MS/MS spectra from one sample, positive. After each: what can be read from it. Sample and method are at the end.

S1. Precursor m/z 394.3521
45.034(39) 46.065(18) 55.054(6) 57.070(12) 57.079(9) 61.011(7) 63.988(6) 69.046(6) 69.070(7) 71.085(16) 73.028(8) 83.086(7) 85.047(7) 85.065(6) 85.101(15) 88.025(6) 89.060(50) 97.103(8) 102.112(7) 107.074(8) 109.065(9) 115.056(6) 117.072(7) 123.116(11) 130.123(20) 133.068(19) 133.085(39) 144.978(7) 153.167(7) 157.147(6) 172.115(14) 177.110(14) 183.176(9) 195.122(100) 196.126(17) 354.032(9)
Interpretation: Tentative composition C21H48NO5+. Observed at 25.8 min.
Peaks: m/z 195.122 C8H19O5+ | m/z 123.116 C9H15+ | m/z 109.065 C7H9O+ | m/z 85.101 C6H13+ | m/z 85.065 C5H9O+ | m/z 83.086 C6H11+ | m/z 73.028 C3H5O2+ | m/z 71.085 C5H11+ | m/z 69.070 C5H9+ | m/z 57.070 C4H9+ | m/z 55.054 C4H7+ | m/z 45.034 C2H5O+
Ranked candidates for C21H44O5 [M+NH4]+: 39% 2-[2-[2-(2-tridecoxyethoxy)ethoxy]ethoxy]ethanol, CCCCCCCCCCCCCOCCOCCOCCOCCO | 61% other

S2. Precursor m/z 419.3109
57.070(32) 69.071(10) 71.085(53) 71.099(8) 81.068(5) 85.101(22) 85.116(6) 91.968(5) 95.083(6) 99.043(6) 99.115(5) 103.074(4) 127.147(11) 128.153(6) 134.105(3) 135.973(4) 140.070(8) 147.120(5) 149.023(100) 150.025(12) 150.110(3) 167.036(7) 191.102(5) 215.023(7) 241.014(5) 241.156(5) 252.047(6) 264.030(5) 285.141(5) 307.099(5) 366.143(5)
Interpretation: C26H43O4+; most likely C26H42O4 as [M+H]+. No structure assigned. This scan alone may not settle the call. Observed at 25.9 min.
Peaks: m/z 149.023 C8H5O3+ | m/z 99.115 C7H15+ | m/z 99.043 C5H7O2+ | m/z 85.101 C6H13+ | m/z 71.085 C5H11+ | m/z 69.071 C5H9+ | m/z 57.070 C4H9+
Ranked candidates for C26H42O4 [M+H]+: 7% Bis(3,5,5-trimethylhexyl) phthalate, CC(CCOC(=O)c1ccccc1C(=O)OCCC(C)CC(C)(C)C)CC(C)(C)C | 7% Diisononyl phthalate, CC(C)CCCCCCOC(=O)c1ccccc1C(=O)OCCCCCCC(C)C | 4% bis(4,6-dimethylheptyl) benzene-1,2-dicarboxylate, CC(C)CC(C)CCCOC(=O)c1ccccc1C(=O)OCCCC(C)CC(C)C | 3% bis(4,5,5-trimethylhexyl) benzene-1,2-dicarboxylate, CC(CCCOC(=O)c1ccccc1C(=O)OCCCC(C)C(C)(C)C)C(C)(C)C | 79% other

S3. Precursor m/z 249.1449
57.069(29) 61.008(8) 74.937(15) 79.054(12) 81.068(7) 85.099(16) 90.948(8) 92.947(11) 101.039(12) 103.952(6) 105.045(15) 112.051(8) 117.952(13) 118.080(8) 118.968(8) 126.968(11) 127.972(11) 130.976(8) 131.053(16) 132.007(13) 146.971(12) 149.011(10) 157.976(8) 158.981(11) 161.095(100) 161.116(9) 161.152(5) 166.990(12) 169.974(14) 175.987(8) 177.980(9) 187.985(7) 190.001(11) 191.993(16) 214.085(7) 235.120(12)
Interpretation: Tentative composition C13H22NaO3+. Much of the strong signal is not assigned to this ion. Observed at 26.1 min.

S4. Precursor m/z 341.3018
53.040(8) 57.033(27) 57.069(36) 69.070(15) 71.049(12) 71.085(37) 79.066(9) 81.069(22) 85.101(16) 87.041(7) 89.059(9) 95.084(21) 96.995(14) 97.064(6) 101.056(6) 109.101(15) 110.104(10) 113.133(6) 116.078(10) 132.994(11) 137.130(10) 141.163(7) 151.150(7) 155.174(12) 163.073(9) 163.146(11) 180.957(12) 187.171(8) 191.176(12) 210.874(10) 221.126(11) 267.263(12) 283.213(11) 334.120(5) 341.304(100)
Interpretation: Tentatively the lipid MG 18:0 (C21H42O4, [M+H-H2O]+). Observed at 26.1 min.
Peaks: m/z 341.304 C21H41O3+ (precursor) | m/z 141.163 C10H21+ | m/z 113.133 C8H17+ | m/z 109.101 C8H13+ | m/z 97.064 C6H9O+ | m/z 95.084 C7H11+ | m/z 85.101 C6H13+ | m/z 81.069 C6H9+ | m/z 71.085 C5H11+ | m/z 71.049 C4H7O+ | m/z 69.070 C5H9+ | m/z 57.069 C4H9+ | m/z 57.033 C3H5O+

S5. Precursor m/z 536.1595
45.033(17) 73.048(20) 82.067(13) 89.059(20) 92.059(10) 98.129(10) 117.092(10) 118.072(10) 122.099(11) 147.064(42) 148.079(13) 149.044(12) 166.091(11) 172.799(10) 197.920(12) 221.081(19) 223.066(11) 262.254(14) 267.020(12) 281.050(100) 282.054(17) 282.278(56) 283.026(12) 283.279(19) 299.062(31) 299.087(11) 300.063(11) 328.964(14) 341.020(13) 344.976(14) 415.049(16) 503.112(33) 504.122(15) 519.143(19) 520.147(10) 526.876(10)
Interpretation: Fragments with one fitting formula: 117.092 C6H13O2+, 89.059 C4H9O2+, 45.033 C2H5O+. Observed at 26.2 min.

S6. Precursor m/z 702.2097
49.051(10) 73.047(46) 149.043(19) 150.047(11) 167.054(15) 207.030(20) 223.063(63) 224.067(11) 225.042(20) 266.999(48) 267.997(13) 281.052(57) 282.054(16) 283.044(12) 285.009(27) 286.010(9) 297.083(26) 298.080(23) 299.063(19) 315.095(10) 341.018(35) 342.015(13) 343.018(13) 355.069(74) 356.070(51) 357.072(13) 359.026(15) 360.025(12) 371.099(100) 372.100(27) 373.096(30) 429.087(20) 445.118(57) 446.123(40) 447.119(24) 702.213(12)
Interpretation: Not annotated. Observed at 26.2 min.

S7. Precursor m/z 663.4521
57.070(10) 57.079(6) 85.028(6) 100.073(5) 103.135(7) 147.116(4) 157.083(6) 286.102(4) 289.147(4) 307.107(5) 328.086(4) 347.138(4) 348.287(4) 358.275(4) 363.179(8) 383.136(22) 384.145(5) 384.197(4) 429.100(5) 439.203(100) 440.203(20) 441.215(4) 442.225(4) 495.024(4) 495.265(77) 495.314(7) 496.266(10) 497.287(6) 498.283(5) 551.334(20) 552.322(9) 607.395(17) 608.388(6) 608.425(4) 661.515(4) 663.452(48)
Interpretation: Fragments with one fitting formula: 85.028 C4H5O2+, 57.070 C4H9+. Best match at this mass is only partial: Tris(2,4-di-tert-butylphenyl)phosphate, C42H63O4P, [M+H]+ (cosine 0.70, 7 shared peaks). Observed at 26.2 min.

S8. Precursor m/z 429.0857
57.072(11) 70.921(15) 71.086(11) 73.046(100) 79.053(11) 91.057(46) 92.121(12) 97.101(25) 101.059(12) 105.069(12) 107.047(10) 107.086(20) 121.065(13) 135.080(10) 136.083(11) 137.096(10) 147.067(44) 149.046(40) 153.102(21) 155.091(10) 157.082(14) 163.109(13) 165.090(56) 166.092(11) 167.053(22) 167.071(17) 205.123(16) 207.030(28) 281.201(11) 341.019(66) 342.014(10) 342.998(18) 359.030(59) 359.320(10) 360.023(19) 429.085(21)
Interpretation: Likely siloxane background ion. This scan alone may not settle the call. Observed at 26.2 min.

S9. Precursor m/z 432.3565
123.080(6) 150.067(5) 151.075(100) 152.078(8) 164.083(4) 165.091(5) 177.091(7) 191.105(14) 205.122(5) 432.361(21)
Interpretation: Candidate ion formulas, none certain: C26H46N3O2+ (87% of fragment height). If right, neutral C26H45N3O2, [M+H]+. If C26H46N3O2+: fragments: 205.122 C13H17O2+, 177.091 C11H13O2+, 165.091 C10H13O2+, 151.075 C9H11O2+, 123.080 C8H11O+. Observed at 26.4 min.

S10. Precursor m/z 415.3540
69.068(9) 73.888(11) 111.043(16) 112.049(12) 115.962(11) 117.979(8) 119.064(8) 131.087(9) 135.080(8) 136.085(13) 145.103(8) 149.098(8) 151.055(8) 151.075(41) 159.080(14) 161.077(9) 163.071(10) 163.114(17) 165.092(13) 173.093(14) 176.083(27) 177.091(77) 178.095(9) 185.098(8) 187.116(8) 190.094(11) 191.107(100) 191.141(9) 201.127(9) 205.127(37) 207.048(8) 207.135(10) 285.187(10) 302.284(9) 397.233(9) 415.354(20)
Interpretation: Ion formula C28H47O2+; adduct and structure open. This scan alone may not settle the call. Observed at 26.4 min.
Peaks: m/z 415.354 C28H47O2+ (precursor) | m/z 201.127 C14H17O+ | m/z 191.107 C12H15O2+ | m/z 177.091 C11H13O2+ | m/z 176.083 C11H12O2+• | m/z 159.080 C11H11O+ | m/z 151.075 C9H11O2+ | m/z 135.080 C9H11O+ | m/z 111.043 C6H7O2+ | m/z 69.068 C5H9+
Ranked candidates for C28H46O2 [M+H]+: 7% CC(C)=CCCC(C)CCCC(C)CCCC1(C)CCc2c(C)c(O)cc(C)c2O1 | 7% CC(=CCCC(C)CCCC1(C)CCc2cc(O)c(C)c(C)c2O1)CCCC(C)C | 6% CC(C)=CCCC(C)CCCC(C)CCCC1(C)CCc2cc(O)c(C)c(C)c2O1 | 6% CC(=CCCC(C)CCCC1(C)CCc2c(C)c(O)cc(C)c2O1)CCCC(C)C | 5% CC(=CCC1=CC(=O)C(C)=C(C)C1=O)CCCC(C)CCCC(C)CCCC(C)C | 69% other

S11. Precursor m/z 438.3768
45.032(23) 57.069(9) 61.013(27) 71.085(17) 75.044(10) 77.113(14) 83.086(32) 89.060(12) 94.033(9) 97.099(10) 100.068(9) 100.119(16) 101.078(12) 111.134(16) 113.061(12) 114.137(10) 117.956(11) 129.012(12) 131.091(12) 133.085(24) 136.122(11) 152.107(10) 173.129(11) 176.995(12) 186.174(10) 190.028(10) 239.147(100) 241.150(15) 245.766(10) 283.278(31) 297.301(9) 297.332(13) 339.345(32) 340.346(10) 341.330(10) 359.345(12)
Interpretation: Fragments with one fitting formula: 152.107 C9H14NO+, 89.060 C4H9O2+, 83.086 C6H11+, 75.044 C3H7O2+, 71.085 C5H11+, 57.069 C4H9+. Observed at 26.4 min.

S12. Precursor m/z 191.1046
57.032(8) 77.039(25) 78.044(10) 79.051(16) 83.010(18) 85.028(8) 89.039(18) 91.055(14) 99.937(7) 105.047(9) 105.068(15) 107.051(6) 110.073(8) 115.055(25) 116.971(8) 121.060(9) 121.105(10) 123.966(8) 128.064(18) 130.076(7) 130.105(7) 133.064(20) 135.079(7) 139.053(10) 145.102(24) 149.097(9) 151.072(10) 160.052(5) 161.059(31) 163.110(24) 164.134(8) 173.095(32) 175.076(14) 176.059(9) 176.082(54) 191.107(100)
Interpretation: Tentative composition C12H15O2+. Possibly formed in the source. Observed at 26.4 min.
Peaks: m/z 191.107 C12H15O2+ (precursor) | m/z 176.082 C11H12O2+• | m/z 175.076 C11H11O2+ (CH4 lost) | m/z 173.095 C12H13O+ (H2O lost) | m/z 163.110 C11H15O+ (CO lost) | m/z 161.059 C10H9O2+ (C2H6 lost) | m/z 149.097 C10H13O+ (C2H2O lost) | m/z 145.102 C11H13+ (CH2O2 lost) | m/z 139.053 C11H7+ (CH8O2 lost) | m/z 135.079 C9H11O+ (C3H4O lost) | m/z 133.064 C9H9O+ (C3H6O lost) | m/z 91.055 C7H7+ | m/z 89.039 C7H5+ | m/z 85.028 C4H5O2+ | m/z 77.039 C6H5+ | m/z 57.032 C3H5O+

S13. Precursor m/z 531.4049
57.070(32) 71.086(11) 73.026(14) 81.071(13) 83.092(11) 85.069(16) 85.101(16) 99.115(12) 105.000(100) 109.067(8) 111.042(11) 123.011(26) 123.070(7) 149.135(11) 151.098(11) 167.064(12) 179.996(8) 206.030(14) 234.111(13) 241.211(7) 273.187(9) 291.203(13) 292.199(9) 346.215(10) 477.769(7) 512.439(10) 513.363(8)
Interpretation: Likely CCCCCCCCCCCCOC(=O)CCSCCC(=O)OCCCCCCC(O)CCCCC or a close isomer (C30H58O5S, [M+H]+). Observed at 26.6 min.
Peaks: m/z 273.187 C15H29O2S+ | m/z 123.011 C3H7O3S+ | m/z 105.000 C3H5O2S+ | m/z 99.115 C7H15+ | m/z 85.101 C6H13+ | m/z 81.071 C6H9+ | m/z 71.086 C5H11+ | m/z 57.070 C4H9+
Ranked candidates for C30H58O5S [M+H]+: 30% Didodecyl 3,3'-sulphinylbispropionate, CCCCCCCCCCCCOC(=O)CC[S+]([O-])CCC(=O)OCCCCCCCCCCCC | 3% CCCCCCCCCCCCOC(=O)CCSCCC(=O)OCCCCCCC(O)CCCCC | 67% other

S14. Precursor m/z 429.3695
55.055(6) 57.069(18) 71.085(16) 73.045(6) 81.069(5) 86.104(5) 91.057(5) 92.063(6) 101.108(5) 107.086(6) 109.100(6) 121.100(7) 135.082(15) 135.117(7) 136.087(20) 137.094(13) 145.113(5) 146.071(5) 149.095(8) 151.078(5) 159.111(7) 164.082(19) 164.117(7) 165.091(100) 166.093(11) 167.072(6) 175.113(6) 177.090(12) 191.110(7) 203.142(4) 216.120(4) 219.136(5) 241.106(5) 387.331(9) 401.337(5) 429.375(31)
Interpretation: Tentative composition C29H49O2+. Observed at 26.7 min.
Peaks: m/z 429.375 C29H49O2+ (precursor) | m/z 219.136 C14H19O2+ | m/z 203.142 C14H19O+ | m/z 177.090 C11H13O2+ | m/z 165.091 C10H13O2+ | m/z 164.082 C10H12O2+• | m/z 149.095 C10H13O+ | m/z 136.087 C9H12O+• | m/z 135.117 C10H15+ | m/z 121.100 C9H13+ | m/z 109.100 C8H13+ | m/z 107.086 C8H11+ | m/z 81.069 C6H9+ | m/z 71.085 C5H11+ | m/z 57.069 C4H9+ | m/z 55.055 C4H7+

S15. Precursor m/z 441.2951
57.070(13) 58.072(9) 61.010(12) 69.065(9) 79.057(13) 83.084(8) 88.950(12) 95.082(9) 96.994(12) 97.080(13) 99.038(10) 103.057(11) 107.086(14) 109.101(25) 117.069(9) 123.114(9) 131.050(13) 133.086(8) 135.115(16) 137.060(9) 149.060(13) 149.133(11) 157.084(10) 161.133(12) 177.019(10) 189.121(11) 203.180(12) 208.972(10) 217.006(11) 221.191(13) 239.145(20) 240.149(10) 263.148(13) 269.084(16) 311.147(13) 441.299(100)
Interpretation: Tentative composition C28H41O4+. This scan alone may not settle the call. Observed at 26.7 min.

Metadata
Source: Nepenthes x ventrata
Mass spectrometer: Bruker Daltonics maXis series
Preparation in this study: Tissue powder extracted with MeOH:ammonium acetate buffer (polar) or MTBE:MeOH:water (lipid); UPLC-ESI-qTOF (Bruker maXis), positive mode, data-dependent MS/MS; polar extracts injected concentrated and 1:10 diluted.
Method: diluted 1:10 injection, positive mode
Material: leaf blade
Extract: polar (methanol buffer)
Treatment: untreated (no prey)
Time: 72 h
Study: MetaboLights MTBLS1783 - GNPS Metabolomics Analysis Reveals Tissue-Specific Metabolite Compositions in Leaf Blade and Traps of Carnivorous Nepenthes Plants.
